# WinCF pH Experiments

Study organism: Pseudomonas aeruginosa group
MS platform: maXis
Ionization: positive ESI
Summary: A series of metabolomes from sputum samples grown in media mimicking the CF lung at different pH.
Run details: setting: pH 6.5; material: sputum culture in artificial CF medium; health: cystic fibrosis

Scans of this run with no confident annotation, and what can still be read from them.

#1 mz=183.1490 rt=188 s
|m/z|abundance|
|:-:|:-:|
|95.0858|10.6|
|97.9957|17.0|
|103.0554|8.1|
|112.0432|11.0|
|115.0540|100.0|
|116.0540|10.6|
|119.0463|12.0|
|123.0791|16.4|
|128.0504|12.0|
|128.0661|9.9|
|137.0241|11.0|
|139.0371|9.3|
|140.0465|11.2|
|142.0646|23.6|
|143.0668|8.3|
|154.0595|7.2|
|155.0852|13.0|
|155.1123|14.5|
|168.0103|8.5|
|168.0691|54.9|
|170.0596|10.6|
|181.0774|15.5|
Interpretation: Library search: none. No formula scored well. Low-mass fragments fit 95.0858 C7H11+.

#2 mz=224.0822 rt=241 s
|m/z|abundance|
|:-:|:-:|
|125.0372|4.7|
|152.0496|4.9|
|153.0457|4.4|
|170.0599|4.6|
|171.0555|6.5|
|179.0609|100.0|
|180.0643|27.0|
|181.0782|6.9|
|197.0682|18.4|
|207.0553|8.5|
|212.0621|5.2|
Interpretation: Likely formula C13H9N3O ([M+H]+, ion C13H10N3O+). This scan alone may not settle the call. Confidence 0.92.
Peak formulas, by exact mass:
152.0496: C11H6N+ (loss of C2H4N2O)
170.0599: C11H8NO+ (loss of C2H2N2)
171.0555: C10H7N2O+ (loss of C3H3N)
179.0609: C12H7N2+ (loss of CH3NO)
207.0553: C13H7N2O+ (loss of NH3)
Structure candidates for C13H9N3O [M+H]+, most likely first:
phenazine-1-carboxamide, NC(=O)c1cccc2nc3ccccc3nc12 (38%)
other (62%)

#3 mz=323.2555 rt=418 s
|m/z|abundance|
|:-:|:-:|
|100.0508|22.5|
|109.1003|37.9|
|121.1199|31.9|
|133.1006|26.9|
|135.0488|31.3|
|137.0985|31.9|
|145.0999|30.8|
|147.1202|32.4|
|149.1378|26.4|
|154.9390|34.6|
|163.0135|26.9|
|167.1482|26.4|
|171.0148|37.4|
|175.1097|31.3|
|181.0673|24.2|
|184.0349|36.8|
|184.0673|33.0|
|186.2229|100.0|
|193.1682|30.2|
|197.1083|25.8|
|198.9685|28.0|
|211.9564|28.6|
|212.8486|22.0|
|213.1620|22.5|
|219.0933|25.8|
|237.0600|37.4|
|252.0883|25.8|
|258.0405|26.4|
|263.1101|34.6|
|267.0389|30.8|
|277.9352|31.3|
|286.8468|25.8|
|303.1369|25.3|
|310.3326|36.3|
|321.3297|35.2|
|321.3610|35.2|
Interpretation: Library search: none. No formula scored well. Low-mass fragments fit 133.1006 C10H13+, 109.1003 C8H13+.

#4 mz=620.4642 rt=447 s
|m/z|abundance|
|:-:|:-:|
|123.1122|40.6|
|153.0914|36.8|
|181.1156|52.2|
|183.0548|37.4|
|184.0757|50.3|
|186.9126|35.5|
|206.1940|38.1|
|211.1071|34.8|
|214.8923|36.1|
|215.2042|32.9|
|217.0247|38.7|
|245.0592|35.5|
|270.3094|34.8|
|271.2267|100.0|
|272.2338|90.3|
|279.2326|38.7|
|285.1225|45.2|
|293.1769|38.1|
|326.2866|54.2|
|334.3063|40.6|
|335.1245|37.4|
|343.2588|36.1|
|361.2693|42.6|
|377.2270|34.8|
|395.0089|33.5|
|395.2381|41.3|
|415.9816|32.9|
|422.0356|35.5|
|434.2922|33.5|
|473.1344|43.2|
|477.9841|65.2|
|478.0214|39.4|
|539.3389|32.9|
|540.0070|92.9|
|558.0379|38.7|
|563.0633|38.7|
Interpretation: Best ion formula, uncertain: C33H67NO7P+. Much of the strong signal is not assigned to this ion.

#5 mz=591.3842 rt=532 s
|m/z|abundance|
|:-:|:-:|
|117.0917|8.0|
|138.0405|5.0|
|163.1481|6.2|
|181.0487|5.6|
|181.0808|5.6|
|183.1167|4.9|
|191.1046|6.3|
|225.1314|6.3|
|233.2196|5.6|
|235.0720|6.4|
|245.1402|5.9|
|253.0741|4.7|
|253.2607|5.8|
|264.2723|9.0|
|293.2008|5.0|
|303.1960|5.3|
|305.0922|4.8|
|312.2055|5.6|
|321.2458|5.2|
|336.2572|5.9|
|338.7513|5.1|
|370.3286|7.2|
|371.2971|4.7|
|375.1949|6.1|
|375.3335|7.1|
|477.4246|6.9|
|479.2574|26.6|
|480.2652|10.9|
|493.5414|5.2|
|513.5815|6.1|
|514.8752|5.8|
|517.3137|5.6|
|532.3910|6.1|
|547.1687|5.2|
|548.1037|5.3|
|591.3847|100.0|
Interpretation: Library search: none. No formula scored well. Low-mass fragments fit 163.1481 C12H19+, 117.0917 C6H13O2+.

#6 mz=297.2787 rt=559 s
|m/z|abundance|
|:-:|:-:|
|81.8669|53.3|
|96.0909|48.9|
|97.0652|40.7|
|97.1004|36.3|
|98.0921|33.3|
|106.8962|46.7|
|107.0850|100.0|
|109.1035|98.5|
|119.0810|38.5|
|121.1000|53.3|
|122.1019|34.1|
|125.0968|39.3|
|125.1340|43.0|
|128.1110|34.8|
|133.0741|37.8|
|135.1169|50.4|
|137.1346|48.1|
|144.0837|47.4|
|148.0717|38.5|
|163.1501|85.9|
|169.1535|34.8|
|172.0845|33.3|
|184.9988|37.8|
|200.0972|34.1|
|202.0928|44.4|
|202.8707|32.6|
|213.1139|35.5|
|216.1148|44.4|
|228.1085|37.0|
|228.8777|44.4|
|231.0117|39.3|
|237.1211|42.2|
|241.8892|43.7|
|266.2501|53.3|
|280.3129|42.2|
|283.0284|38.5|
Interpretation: Composition C19H37O2+; not identified further. Much of the strong signal is not assigned to this ion.

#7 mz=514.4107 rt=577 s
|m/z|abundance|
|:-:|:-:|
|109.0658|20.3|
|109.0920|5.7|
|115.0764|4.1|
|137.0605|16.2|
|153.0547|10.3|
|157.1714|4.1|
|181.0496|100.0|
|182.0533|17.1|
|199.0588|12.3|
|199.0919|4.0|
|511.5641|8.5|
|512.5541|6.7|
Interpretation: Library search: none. No formula scored well. Low-mass fragments fit 153.0547 C8H9O3+, 137.0605 C8H9O2+.

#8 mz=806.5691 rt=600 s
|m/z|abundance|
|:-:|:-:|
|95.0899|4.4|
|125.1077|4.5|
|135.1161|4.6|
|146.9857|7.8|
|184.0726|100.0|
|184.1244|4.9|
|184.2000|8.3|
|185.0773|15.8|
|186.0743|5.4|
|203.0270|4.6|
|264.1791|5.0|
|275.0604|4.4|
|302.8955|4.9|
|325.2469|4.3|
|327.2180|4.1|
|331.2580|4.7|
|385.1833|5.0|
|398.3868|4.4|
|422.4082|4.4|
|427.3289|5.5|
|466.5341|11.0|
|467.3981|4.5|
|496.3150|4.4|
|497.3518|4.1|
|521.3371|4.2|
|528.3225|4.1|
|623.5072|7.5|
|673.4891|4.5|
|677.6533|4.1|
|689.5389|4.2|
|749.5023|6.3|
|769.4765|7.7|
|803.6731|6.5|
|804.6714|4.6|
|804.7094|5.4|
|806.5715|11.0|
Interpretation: Likely formula C46H80NO8P ([M+H]+, ion C46H81NO8P+). Likely class: Glycerophospholipids. Confidence 0.88.
Peak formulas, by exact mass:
135.1161: C10H15+
184.0726: C5H15NO4P+
264.1791: C12H26NO5+
327.2180: C18H31O5+
466.5341: C32H68N+
521.3371: C30H50O5P+
806.5715: C46H81NO8P+ (precursor)

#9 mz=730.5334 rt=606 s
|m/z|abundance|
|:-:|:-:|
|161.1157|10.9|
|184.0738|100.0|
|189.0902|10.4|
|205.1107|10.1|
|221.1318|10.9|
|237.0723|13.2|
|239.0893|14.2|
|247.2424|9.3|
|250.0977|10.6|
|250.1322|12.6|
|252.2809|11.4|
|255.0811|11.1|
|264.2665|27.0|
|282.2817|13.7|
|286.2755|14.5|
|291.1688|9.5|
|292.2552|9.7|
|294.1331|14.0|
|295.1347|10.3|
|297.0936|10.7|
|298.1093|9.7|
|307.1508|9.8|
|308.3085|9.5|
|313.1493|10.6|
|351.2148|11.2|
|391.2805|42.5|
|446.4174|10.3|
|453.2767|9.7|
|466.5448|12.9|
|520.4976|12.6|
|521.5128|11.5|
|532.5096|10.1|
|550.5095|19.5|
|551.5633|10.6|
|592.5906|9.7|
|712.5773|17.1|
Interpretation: Best ion formula, uncertain: C40H77NO8P+. This scan alone may not settle the call. Confidence 0.55.
Peak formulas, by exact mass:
184.0738: C5H15NO4P+
189.0902: C12H13O2+
205.1107: C12H15NO2+•
221.1318: C17H17+
247.2424: C18H31+
264.2665: C18H34N+
286.2755: C17H36NO2+
294.1331: C15H20NO5+
351.2148: C20H31O5+
446.4174: C26H56NO4+
532.5096: C35H66NO2+

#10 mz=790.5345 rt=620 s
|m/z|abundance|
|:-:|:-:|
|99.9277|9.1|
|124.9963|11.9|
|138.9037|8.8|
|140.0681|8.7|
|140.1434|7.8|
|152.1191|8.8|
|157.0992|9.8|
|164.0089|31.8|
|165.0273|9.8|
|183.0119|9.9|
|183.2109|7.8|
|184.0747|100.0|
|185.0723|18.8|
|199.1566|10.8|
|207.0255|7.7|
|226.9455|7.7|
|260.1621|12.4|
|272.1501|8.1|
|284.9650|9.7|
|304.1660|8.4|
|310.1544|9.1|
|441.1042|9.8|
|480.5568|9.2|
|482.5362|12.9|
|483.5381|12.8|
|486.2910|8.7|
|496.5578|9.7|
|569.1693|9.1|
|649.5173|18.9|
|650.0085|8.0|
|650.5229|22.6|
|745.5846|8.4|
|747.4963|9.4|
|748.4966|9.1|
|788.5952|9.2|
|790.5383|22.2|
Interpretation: Best ion formula, uncertain: C45H77NO8P+. Confidence 0.58.
Peak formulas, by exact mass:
140.1434: C9H18N+
183.2109: C13H27+
184.0747: C12H10NO+
207.0255: C3H12O8P+
272.1501: C13H22NO5+
304.1660: C14H27NO4P+
649.5173: C43H69O4+
747.4963: C43H72O8P+ (loss of C2H5N)
790.5383: C45H77NO8P+ (precursor)

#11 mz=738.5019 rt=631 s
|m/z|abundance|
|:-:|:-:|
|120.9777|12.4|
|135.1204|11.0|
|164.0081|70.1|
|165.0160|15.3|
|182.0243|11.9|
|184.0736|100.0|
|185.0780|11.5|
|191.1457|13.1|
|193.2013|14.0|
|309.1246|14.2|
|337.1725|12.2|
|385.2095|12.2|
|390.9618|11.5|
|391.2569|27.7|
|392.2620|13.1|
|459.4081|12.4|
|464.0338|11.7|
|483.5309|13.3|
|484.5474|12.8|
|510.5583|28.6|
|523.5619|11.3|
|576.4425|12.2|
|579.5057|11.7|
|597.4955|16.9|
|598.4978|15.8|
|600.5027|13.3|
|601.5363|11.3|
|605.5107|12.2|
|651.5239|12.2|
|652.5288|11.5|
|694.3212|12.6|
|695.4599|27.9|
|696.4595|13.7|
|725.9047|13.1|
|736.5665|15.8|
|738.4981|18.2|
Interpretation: Best ion formula, uncertain: C41H73NO8P+. This scan alone may not settle the call.

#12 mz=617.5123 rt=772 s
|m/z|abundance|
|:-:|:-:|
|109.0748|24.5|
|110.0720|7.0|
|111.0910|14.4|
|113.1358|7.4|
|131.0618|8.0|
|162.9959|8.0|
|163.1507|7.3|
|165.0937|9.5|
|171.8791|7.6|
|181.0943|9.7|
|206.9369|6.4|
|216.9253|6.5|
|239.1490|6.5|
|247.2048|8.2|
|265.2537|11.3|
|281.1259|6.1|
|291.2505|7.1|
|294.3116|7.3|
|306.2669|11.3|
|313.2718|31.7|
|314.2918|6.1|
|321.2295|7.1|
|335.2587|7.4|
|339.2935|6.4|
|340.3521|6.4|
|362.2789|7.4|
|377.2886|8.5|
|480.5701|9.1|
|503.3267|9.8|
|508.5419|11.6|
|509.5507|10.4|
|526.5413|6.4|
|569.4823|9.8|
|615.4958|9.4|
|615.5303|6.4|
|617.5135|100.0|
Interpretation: Composition C37H70NaO5+; not identified further. Another ion of the same compound would help confirm this.

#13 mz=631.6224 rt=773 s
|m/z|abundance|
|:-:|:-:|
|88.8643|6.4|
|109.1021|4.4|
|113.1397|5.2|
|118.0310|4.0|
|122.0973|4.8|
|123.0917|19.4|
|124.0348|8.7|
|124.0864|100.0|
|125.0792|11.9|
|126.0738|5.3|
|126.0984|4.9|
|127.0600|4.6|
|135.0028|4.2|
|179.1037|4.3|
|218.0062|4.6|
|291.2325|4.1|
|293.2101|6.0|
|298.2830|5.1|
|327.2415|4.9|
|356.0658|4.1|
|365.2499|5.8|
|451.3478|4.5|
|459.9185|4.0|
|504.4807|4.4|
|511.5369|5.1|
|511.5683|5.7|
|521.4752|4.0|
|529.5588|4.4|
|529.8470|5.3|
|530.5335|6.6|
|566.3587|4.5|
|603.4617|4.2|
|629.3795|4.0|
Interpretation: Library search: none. No formula scored well. Low-mass fragments fit 124.0864 C6H10N3+, 123.0917 C7H11N2+.
